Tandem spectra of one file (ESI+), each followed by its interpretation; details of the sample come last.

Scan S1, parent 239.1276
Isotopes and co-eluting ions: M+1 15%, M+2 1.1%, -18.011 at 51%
57.0707 | 9% <C4H9+>
83.0860 | 4%
89.0603 | 6% <C4H9O2+>
92.1043 | 2%
96.9225 | 3%
109.1007 | 2%
123.0805 | 3%
125.0594 | 4%
133.0857 | 2%
137.0593 | 12% <C8H9O2+>
148.8674 | 2%
151.1118 | 3%
164.9295 | 3%
165.0548 | 20% <C9H9O3+>
180.9039 | 12%
193.1221 | 99% <C12H17O2+>
221.1169 | 100%
221.1388 | 4%
239.1273 | 9% <precursor>
Call: C13H19O4+; most likely C13H18O4 as [M+H]+. No structure assigned. RT 32 s. Collision energy 30.

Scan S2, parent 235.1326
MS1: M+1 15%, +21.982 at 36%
55.0188 | 5% <C3H3O+>
57.0707 | 5% <C4H9+>
62.9146 | 3%
67.0550 | 7% <C5H7+>
69.0343 | 11% <C4H5O+>
71.0498 | 46% <C4H7O+>
85.0654 | 67% <C5H9O+>
92.1039 | 6%
95.0498 | 5% <C6H7O+>
107.0495 | 27% <C7H7O+>
113.0599 | 74% <C6H9O2+>
121.0285 | 12% <C7H5O2+>
133.0649 | 9% <C9H9O+>
135.0803 | 89% <C9H11O+>
137.0598 | 6% <C8H9O2+>
147.0802 | 18% <C10H11O+>
149.0596 | 100% <C9H9O2+>
161.0958 | 46% <C11H13O+>
165.0909 | 96% <C10H13O2+>
175.1113 | 55% <C12H15O+>
177.0907 | 58% <C11H13O2+>
189.1272 | 10% <C13H17O+>
191.1067 | 36% <C12H15O2+>
217.1216 | 12%
235.1326 | 37% <precursor>
Call: C14H19O3+; most likely C14H18O3 as [M+H]+. No structure assigned. RT 26 s. Collision energy 30.

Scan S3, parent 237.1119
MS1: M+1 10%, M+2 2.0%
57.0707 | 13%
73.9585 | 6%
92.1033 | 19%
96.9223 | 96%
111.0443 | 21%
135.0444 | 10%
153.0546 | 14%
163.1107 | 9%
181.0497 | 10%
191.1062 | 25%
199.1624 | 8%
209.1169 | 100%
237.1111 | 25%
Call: Ion formula probably C13H17O4+. RT 24 s. Collision energy 30.

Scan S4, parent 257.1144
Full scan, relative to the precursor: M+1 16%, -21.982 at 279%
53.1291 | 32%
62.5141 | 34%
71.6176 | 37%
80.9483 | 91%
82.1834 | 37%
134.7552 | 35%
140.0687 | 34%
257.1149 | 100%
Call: Ion formula C14H18NaO3+; adduct and structure open. Another ion of the same compound would help confirm this. Much of the strong signal is not assigned to this ion. RT 27 s. Collision energy 30.

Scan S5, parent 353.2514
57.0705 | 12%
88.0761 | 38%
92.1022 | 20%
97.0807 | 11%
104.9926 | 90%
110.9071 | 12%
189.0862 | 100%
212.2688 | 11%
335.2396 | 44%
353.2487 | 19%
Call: Ion formula probably C20H34NO4+. The selected precursor is its M+1 isotope peak. The spectrum may be mixed. RT 31 s. Collision energy 30.

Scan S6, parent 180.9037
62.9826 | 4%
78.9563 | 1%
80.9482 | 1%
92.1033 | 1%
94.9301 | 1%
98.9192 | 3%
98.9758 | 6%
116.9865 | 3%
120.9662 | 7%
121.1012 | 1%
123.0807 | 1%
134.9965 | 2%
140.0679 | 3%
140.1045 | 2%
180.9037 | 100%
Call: Not annotated. RT 21 s. Collision energy 30.

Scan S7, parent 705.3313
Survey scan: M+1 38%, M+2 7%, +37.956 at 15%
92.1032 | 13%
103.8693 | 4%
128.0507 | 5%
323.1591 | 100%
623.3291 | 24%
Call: No annotation. RT 40 s. Collision energy 30.

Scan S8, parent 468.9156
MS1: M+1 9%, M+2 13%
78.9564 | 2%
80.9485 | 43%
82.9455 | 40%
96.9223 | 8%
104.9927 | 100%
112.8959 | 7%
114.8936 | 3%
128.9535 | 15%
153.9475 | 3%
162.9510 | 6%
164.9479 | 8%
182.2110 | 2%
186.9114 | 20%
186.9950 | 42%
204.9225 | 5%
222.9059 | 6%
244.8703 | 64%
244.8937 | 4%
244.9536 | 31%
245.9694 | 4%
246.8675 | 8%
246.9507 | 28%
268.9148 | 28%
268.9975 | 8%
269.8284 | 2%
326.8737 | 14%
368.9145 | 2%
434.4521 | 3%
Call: Reads as inorganic or metal-containing ion. RT 19 s. Collision energy 30.

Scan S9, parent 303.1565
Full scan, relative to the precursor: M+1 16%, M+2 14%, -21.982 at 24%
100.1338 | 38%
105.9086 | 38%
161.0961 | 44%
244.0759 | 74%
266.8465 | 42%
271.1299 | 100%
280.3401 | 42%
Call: Ion formula probably C16H24NaO4+. Much of the strong signal is not assigned to this ion. RT 32 s. Collision energy 30.

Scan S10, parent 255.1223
52.0519 | 2%
57.0707 | 8% <C4H9+>
61.0911 | 2%
64.0163 | 2%
75.0490 | 2%
80.9484 | 12%
90.9772 | 6%
92.1022 | 4%
94.1054 | 2%
104.9925 | 22%
111.0443 | 7% <C6H7O2+>
112.8960 | 6%
114.8932 | 8%
153.0544 | 11% <C8H9O3+>
180.9040 | 2%
181.0493 | 3%
181.0865 | 2%
181.1222 | 3%
187.1972 | 2%
191.1064 | 6% <C12H15O2+>
196.8779 | 14%
199.0965 | 6% <C10H15O4+>
209.1170 | 100% <C12H17O3+>
227.0821 | 3%
227.1181 | 6%
237.1119 | 22% <C13H17O4+>
240.0895 | 3%
242.0090 | 2%
Call: C13H19O5+; most likely C13H18O5 as [M+H]+. No structure assigned. The spectrum may be mixed. RT 23 s. Collision energy 30.

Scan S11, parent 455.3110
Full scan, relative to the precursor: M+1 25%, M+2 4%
56.3166 | 1%
59.0612 | 100% <C2H7N2+>
62.9760 | 1%
65.5353 | 1%
76.2704 | 1%
77.7995 | 1%
86.2842 | 1%
92.1021 | 2%
170.3266 | 1%
176.5805 | 1%
228.3041 | 1%
295.4413 | 1%
Call: Ion formula C24H43N2O6+; adduct and structure open. Another ion of the same compound would help confirm this. RT 45 s. Collision energy 30.

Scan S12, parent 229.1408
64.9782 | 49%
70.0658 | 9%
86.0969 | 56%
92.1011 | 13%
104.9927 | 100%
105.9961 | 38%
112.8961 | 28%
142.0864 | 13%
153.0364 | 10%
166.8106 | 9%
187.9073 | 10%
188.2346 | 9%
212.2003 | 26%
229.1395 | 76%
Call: No annotation. The spectrum may be mixed. RT 21 s. Collision energy 30.

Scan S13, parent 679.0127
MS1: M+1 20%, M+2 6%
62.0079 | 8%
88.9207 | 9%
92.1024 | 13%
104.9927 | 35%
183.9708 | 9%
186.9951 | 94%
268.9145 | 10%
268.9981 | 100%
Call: Reads as salt cluster ion (C16H24O16Na9+). RT 25 s. Collision energy 30.

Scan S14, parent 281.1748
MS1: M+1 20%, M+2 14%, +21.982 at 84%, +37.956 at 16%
57.0708 | 100% <C4H9+>
92.1021 | 9%
104.9929 | 14%
137.0961 | 22% <C9H13O+>
139.0810 | 7%
164.9301 | 9%
179.1066 | 49% <C11H15O2+>
227.1780 | 8%
258.7551 | 7%
Call: C16H25O4+; most likely C16H24O4 as [M+H]+. No structure assigned. RT 36 s. Collision energy 30.
Ranked candidates for C16H24O4 [M+H]+: 0.10 CCC(C)C(=O)OC12CC3CC(C)(CC(C1)C(=O)O3)C2 | 0.90 none of these

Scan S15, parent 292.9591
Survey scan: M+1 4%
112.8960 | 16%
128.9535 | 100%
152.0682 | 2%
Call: Reads as inorganic or metal-containing ion. RT 20 s. Collision energy 30.

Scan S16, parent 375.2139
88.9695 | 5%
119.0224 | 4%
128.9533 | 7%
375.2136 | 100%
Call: Ion formula C20H32NaO5+; adduct and structure open. Another ion of the same compound would help confirm this. RT 50 s. Collision energy 30.

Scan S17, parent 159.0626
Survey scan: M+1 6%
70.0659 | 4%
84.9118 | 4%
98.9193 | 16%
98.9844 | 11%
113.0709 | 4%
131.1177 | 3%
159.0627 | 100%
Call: No annotation. RT 17 s. Collision energy 30.

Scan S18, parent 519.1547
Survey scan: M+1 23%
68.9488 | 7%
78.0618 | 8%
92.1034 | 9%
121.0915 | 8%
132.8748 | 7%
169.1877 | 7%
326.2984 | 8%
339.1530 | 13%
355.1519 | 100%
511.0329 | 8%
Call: Candidate ion formulas, none certain: C22H33O10P2+ (score 0.22, explains 38%). RT 24 s. Collision energy 30.

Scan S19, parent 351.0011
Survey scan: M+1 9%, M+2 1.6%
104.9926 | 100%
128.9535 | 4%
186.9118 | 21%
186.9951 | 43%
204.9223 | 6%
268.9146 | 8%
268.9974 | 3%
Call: Reads as salt cluster ion (C8H12O8Na5+). RT 20 s. Collision energy 30.

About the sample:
Organism or sample type: Homo sapiens
Instrument: Thermo Q Exactive Orbitrap
This injection: material: cultured CD34+-derived reticulocytes; extract: MeOH:MeCN:H2O (5:3:2); method: lipidomics, positive mode
Study: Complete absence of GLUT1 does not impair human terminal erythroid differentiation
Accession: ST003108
